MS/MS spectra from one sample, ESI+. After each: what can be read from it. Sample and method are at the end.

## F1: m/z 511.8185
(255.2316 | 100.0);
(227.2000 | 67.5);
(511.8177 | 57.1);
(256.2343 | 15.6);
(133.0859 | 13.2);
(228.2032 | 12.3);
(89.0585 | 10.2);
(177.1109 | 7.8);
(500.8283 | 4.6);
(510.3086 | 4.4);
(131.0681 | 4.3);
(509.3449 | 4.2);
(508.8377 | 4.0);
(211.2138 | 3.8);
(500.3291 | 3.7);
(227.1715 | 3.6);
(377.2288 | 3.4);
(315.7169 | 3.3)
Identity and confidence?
Fragments with one fitting formula: 133.0859 C6H13O3+, 89.0585 C4H9O2+. Formula: undetermined. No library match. Retention time: 6.8 min.

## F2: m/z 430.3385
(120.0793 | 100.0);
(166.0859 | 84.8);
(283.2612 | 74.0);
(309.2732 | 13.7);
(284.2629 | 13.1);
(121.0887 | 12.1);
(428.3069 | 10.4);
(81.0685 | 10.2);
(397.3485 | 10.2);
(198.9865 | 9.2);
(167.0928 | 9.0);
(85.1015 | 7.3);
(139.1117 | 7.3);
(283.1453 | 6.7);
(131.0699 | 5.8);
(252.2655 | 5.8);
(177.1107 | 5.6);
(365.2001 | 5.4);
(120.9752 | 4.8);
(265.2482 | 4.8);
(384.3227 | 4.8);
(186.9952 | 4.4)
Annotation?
Fragments with one fitting formula: 139.1117 C9H15O+, 85.1015 C6H13+. Formula: undetermined. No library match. Retention time: 7.7 min.

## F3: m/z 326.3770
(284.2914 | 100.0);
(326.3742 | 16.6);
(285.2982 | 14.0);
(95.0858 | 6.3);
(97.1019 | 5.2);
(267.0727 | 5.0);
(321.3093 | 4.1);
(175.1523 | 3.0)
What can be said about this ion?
Fragments with one fitting formula: 97.1019 C7H13+, 95.0858 C7H11+. Formula: undetermined. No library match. Retention time: 8.5 min.

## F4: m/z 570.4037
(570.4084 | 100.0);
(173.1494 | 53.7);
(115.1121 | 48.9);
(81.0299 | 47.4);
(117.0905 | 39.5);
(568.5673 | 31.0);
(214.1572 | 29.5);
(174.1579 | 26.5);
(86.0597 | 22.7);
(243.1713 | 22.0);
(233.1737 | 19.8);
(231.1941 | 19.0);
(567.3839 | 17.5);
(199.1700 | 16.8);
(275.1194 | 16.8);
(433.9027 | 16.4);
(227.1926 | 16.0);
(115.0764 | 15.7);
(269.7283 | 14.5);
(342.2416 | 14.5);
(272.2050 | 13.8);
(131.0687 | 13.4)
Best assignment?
Fragments with one fitting formula: 115.1121 C7H15O+, 86.0597 C4H8NO+. Formula: undetermined. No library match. Retention time: 8.5 min.

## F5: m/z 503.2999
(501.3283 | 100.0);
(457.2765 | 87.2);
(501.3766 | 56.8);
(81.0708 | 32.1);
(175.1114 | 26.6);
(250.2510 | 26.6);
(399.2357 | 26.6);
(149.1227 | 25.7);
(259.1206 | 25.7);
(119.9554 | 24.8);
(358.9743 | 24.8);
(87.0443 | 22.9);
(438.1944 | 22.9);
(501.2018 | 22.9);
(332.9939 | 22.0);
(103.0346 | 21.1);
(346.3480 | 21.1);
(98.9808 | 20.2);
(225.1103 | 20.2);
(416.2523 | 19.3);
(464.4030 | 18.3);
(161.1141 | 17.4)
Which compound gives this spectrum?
Fragments with one fitting formula: 87.0443 C4H7O2+, 81.0708 C6H9+. Formula: undetermined. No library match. Retention time: 9.7 min.

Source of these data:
Organism or sample type: Homo sapiens
Acquired on: maXis
Study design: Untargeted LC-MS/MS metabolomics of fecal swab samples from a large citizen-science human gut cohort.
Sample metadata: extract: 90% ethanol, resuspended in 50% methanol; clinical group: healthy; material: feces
Data set: AmericanGut3K dataset
